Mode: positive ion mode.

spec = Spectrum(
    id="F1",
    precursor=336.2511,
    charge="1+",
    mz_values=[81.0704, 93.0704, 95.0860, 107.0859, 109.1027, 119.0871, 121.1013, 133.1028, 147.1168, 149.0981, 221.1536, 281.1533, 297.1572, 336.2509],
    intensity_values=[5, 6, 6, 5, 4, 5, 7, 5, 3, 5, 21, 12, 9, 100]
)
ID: The ion is C18H35NNaO3+. Another ion of the same compound would help confirm this. It comes off at 292 s.
Assigned peaks: 81.0704 C6H9+; 93.0704 C7H9+; 95.0860 C7H11+; 107.0859 C8H11+; 121.1013 C9H13+; 147.1168 C11H15+; 336.2509 C18H35NNaO3+ (precursor)

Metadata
Organism listed for the study: Bike
Acquired on: Q Exactive
Preparation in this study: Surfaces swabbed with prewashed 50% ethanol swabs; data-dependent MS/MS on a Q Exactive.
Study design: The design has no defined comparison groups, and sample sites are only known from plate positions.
Setting: bike and helmet surfaces
Extract: 50% ethanol swab
Material: swab of bike, helmet or lock surface
Title: Wide MS Course Human Habitat Group 1
